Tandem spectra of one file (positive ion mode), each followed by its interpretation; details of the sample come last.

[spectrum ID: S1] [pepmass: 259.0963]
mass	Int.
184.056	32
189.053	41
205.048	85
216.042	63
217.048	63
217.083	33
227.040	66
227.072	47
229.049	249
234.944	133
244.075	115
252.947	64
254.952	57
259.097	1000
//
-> Composition C15H15O4+; not identified further. It comes off at 355 s.

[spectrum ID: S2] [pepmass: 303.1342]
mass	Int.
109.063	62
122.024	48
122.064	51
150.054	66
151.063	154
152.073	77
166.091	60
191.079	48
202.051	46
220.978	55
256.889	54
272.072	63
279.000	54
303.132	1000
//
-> Best ion formula, uncertain: C16H19N2O4+. It comes off at 355 s.

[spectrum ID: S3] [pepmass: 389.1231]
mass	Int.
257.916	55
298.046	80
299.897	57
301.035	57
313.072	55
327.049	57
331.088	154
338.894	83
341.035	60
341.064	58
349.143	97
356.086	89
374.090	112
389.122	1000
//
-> Composition C20H21O8+; not identified further. A better scan would help confirm this. It comes off at 355 s.

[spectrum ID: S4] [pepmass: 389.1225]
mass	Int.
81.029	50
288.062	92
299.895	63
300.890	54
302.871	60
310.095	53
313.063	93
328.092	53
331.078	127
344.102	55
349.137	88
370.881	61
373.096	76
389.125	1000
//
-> [M+H]+ of C20H20O8; a weak lead is Artemetin, COc1ccc(-c2oc3cc(OC)c(OC)c(O)c3c(=O)c2OC)cc1OC or something close to it. It comes off at 354 s.

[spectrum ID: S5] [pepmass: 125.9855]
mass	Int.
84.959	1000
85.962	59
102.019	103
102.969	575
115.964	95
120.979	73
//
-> Likely calcium adduct ion: CaC3H4NO2+. (p = 0.65). It comes off at 345 s.

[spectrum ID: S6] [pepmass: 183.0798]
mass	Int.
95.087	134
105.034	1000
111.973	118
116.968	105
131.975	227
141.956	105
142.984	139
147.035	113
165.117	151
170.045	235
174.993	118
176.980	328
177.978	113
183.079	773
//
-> [M+H]+ of C13H10O; a weak lead is Benzophenone, O=C(c1ccccc1)c1ccccc1 or something close to it. It comes off at 340 s.

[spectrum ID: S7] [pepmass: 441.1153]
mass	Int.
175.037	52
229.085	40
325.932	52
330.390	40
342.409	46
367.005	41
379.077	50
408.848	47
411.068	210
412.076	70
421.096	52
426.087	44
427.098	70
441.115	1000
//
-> Best ion formula, uncertain: C21H22NaO9+. It comes off at 341 s.

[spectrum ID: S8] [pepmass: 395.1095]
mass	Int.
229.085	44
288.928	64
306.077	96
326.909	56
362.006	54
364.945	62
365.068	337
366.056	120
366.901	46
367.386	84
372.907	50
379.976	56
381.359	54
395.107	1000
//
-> Best ion formula, uncertain: C20H20NaO7+. It comes off at 342 s.

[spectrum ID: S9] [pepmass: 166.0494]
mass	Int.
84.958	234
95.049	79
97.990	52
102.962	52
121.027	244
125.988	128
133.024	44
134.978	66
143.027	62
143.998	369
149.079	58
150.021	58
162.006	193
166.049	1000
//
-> Best ion formula, uncertain: C8H8NO3+. Some main peaks are unassigned, so the spectrum may be mixed. It comes off at 328 s.

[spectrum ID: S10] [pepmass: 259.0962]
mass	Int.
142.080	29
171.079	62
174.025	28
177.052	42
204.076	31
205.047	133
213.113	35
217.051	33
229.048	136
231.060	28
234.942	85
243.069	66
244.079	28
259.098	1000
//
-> Composition C15H15O4+; not identified further. It comes off at 356 s.

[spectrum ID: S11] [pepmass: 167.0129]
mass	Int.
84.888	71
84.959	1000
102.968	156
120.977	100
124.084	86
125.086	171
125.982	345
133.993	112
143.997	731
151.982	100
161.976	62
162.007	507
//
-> Likely inorganic or metal-containing ion. (p = 0.80). It comes off at 333 s.

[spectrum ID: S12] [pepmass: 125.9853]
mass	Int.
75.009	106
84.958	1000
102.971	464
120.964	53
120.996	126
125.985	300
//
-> Likely calcium adduct ion: CaC3H4NO2+. A better scan would help confirm this. (p = 0.88). It comes off at 333 s.

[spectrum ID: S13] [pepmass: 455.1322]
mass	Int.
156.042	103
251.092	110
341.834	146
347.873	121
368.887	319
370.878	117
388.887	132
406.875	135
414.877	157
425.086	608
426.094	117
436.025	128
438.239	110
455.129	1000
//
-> Best ion formula, uncertain: C22H24NaO9+. A better scan would help confirm this. It comes off at 331 s.

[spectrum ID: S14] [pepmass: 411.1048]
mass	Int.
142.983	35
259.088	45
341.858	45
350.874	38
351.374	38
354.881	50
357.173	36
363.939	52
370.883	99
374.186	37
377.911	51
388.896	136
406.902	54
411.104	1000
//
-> Best ion formula, uncertain: C20H20NaO8+. It comes off at 360 s.

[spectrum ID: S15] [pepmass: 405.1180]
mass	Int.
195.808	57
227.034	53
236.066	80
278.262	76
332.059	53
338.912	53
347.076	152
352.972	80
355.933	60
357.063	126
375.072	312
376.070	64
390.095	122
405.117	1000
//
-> C20H21O9+; most likely C20H20O9 as [M+H]+. No structure assigned. It comes off at 359 s.

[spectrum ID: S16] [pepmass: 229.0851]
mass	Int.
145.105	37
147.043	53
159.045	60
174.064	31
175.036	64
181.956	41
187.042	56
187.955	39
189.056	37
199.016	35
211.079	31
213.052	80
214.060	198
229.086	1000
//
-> Composition C14H13O3+; not identified further. It comes off at 360 s.

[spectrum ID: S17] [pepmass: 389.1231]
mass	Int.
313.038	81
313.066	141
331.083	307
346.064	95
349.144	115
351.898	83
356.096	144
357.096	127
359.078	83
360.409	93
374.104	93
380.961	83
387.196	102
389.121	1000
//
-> Composition C20H21O8+; not identified further. A better scan would help confirm this. It comes off at 353 s.

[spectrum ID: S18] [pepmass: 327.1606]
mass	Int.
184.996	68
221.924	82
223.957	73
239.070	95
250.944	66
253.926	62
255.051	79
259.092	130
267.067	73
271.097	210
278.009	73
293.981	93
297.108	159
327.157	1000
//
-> Best ion formula, uncertain: C20H23O4+. A better scan would help confirm this. It comes off at 337 s.

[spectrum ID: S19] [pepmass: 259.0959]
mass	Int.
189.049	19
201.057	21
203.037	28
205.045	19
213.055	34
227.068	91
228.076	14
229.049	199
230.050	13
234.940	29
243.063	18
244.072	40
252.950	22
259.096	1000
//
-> [M+H]+ of C15H14O4; best candidate, uncertain: Xanthoxyletin, COc1c2c(cc3oc(=O)ccc13)OC(C)(C)C=C2. (p = 0.55). It comes off at 349 s.
Ranked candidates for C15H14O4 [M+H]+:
Xanthoxyletin, COc1c2c(cc3oc(=O)ccc13)OC(C)(C)C=C2: 55%
something else: 45%
Peak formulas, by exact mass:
213.055 C13H9O3+ (C2H6O lost)
227.068 C14H11O3+ (CH4O lost)
229.049 C13H9O4+ (C2H6 lost)
243.063 C14H11O4+ (CH4 lost)
259.096 C15H15O4+ (precursor)

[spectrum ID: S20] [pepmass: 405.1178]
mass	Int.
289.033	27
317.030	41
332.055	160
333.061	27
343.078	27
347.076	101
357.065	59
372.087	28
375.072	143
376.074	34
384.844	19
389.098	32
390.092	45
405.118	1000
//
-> C20H21O9+; most likely C20H20O9 as [M+H]+. No structure assigned. Class: Flavonoids. (p = 0.89). It comes off at 356 s.
Ranked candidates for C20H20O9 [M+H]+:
COc1ccc(-c2oc3c(OC)c(OC)c(O)c(O)c3c(=O)c2OC)cc1OC: 19%
5,4'-Dihydroxy-3,6,7,8,3'-pentamethoxyflavone, COc1cc(-c2oc3c(OC)c(OC)c(OC)c(O)c3c(=O)c2OC)ccc1O: 10%
COc1cc(-c2oc3c(OC)c(OC)c(O)c(OC)c3c(=O)c2OC)ccc1O: 8%
COc1cc(-c2oc3c(OC)c(OC)c(OC)c(OC)c3c(=O)c2O)ccc1O: 5%
5,3'-dihydroxy-3,6,7,8,4'-pentamethoxyflavone, COc1ccc(-c2oc3c(OC)c(OC)c(OC)c(O)c3c(=O)c2OC)cc1O: 4%
something else: 54%
Peak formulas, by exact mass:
289.033 C14H9O7+ (C6H12O2 lost)
317.030 C15H9O8+ (C5H12O lost)
333.061 C16H13O8+ (C4H8O lost)
343.078 C18H15O7+ (C2H6O2 lost)
347.076 C17H15O8+ (C3H6O lost)
375.072 C18H15O9+ (C2H6 lost)
405.118 C20H21O9+ (precursor)

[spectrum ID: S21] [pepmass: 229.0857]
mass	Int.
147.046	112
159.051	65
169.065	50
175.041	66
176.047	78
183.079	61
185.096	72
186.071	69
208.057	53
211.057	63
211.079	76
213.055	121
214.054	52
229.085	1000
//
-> Composition C14H13O3+; not identified further. It comes off at 358 s.

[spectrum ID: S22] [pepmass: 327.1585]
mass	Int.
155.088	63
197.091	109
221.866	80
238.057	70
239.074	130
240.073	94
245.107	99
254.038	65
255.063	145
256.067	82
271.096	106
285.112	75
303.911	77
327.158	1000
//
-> Best ion formula, uncertain: C20H23O4+. It comes off at 336 s.

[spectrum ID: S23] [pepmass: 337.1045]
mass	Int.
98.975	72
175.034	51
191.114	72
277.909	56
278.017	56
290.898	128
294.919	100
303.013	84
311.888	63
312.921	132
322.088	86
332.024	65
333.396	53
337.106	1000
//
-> Composition C18H18NaO5+; not identified further. Another ion of the same compound would help confirm this. It comes off at 331 s.

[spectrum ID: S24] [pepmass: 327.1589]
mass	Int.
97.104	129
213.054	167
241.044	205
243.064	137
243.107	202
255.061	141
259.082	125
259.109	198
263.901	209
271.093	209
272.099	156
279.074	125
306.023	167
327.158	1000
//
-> Best ion formula, uncertain: C20H23O4+. Some main peaks are unassigned, so the spectrum may be mixed. It comes off at 335 s.

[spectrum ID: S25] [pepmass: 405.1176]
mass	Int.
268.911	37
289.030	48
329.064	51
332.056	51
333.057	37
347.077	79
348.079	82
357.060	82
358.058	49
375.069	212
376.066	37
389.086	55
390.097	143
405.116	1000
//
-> C20H21O9+; most likely C20H20O9 as [M+H]+. No structure assigned. (p = 0.85). It comes off at 358 s.
Ranked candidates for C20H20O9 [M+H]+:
5,4'-Dihydroxy-3,6,7,8,3'-pentamethoxyflavone, COc1cc(-c2oc3c(OC)c(OC)c(OC)c(O)c3c(=O)c2OC)ccc1O: 9%
COc1ccc(-c2oc3c(OC)c(OC)c(O)c(O)c3c(=O)c2OC)cc1OC: 4%
something else: 87%
Peak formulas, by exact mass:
329.064 C17H13O7+ (C3H8O2 lost)
333.057 C16H13O8+ (C4H8O lost)
347.077 C17H15O8+ (C3H6O lost)
357.060 C18H13O8+ (C2H8O lost)
375.069 C18H15O9+ (C2H6 lost)
389.086 C19H17O9+ (CH4 lost)
405.116 C20H21O9+ (precursor)

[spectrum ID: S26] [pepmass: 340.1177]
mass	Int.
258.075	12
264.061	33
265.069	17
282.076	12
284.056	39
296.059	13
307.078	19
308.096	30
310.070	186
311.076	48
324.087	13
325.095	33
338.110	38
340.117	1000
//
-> Best ion formula, uncertain: C19H18NO5+. A better scan would help confirm this. (p = 0.83). It comes off at 352 s.
Peak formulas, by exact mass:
258.075 C14H12NO4+ (C5H6O lost)
282.076 C16H12NO4+ (C3H6O lost)
284.056 C15H10NO5+ (C4H8 lost)
310.070 C17H12NO5+ (C2H6 lost)
324.087 C18H14NO5+ (CH4 lost)
340.117 C19H18NO5+ (precursor)

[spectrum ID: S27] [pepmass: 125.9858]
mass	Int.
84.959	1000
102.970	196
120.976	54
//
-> Likely calcium adduct ion: CaC3H4NO2+. (p = 0.89). It comes off at 336 s.

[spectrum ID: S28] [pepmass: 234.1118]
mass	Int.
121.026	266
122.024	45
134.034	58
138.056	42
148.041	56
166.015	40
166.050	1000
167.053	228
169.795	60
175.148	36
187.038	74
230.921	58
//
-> Best ion formula, uncertain: C13H16NO3+. A better scan would help confirm this. (p = 0.78). It comes off at 328 s.
Peak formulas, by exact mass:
122.024 C6H4NO2+ (C7H12O lost)
138.056 C7H8NO2+ (C6H8O lost)
148.041 C8H6NO2+ (C5H10O lost)
166.050 C8H8NO3+ (C5H8 lost)

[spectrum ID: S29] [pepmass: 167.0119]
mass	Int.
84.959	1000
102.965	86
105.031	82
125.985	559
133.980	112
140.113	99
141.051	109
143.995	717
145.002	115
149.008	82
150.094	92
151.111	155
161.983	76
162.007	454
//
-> Likely calcium adduct ion: CaC5H7N2O2+. A better scan would help confirm this. (p = 0.84). It comes off at 330 s.

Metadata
Source: Citrus sinensis
MS platform: maXis 4G
Study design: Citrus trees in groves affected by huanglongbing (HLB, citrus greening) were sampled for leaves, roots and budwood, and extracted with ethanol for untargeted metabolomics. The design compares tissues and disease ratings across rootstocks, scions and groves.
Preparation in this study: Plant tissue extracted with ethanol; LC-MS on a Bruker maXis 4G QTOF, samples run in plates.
This injection: material: Budwood; hlb disease rating: 5; health: Sick; strain: Valencia; genotype: rootstock: Swingle
Study: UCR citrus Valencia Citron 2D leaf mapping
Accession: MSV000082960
